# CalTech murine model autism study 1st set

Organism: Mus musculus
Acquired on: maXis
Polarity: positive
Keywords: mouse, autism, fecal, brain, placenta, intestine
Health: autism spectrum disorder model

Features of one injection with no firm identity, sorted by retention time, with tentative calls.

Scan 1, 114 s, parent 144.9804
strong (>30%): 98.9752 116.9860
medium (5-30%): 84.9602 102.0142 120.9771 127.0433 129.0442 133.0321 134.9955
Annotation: Reads as inorganic or metal-containing ion. (p = 0.80)

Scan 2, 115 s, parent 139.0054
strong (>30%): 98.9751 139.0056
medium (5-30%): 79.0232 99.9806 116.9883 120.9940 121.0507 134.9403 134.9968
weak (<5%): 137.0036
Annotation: Reads as inorganic or metal-containing ion. (p = 0.80)

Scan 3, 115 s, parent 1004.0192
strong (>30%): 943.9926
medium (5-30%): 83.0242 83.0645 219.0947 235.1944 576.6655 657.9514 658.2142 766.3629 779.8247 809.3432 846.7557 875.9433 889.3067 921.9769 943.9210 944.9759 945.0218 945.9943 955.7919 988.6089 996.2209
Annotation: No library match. No formula scored well. Mass differences fit C2H4O2 to 943.9926.

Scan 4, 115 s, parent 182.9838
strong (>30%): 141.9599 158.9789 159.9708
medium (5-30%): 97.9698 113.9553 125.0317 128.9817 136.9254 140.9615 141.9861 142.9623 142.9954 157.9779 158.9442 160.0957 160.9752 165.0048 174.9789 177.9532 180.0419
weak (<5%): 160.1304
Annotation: Reads as inorganic or metal-containing ion. A better scan would help confirm this. (p = 0.70)

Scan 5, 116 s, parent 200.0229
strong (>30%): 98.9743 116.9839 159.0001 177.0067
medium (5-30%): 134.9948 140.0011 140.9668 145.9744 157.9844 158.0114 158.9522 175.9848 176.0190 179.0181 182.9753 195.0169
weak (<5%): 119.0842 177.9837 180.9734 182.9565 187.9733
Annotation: Likely calcium adduct ion: CaC6H10NO4+. (p = 0.97)

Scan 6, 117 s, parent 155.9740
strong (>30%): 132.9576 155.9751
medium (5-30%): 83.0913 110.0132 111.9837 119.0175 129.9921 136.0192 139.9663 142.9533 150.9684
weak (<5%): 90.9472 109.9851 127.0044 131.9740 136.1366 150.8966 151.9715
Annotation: Reads as inorganic or metal-containing ion. (p = 0.80)

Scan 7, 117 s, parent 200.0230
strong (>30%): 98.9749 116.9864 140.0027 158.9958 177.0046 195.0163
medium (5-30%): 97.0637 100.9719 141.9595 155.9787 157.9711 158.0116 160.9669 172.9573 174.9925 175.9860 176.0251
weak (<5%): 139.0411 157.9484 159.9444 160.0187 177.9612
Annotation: Likely calcium adduct ion: CaC6H10NO4+. (p = 0.97)

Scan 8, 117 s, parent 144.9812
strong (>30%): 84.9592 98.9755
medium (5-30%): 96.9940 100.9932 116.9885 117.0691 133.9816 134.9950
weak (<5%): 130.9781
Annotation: Reads as inorganic or metal-containing ion. (p = 0.80)

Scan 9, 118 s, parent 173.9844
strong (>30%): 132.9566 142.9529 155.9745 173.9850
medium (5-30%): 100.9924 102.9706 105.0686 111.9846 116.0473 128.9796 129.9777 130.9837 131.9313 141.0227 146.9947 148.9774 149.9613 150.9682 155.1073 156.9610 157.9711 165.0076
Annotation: Reads as inorganic or metal-containing ion. (p = 0.80)

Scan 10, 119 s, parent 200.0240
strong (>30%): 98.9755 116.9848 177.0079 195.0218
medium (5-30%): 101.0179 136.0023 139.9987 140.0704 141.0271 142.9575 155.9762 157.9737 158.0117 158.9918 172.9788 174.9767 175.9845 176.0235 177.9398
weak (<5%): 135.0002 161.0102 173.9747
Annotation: Likely calcium adduct ion: CaC6H10NO4+. (p = 0.97)

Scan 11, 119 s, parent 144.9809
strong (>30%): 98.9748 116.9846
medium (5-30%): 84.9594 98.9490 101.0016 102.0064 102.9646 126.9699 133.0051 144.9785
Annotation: Reads as inorganic or metal-containing ion. (p = 0.80)

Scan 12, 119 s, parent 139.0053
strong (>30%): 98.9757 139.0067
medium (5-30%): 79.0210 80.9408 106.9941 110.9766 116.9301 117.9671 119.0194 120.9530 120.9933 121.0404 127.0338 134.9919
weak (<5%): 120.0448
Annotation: Reads as inorganic or metal-containing ion. A better scan would help confirm this. (p = 0.74)

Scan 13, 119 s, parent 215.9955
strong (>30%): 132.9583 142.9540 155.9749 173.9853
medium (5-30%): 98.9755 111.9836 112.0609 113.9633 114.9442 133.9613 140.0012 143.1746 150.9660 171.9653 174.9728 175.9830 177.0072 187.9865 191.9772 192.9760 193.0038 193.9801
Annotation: Reads as inorganic or metal-containing ion. (p = 0.80)

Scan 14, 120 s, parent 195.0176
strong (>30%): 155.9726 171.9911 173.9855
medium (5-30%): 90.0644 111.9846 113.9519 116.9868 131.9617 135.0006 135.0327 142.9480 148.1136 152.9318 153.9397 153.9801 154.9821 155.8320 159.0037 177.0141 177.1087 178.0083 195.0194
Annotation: Reads as inorganic or metal-containing ion. A better scan would help confirm this. (p = 0.77)

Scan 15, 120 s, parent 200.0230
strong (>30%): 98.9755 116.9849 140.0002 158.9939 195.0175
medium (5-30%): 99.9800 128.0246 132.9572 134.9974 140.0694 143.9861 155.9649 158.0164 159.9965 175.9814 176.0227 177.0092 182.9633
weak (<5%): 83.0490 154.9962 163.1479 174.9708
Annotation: Likely calcium adduct ion: CaC6H10NO4+. (p = 0.96)
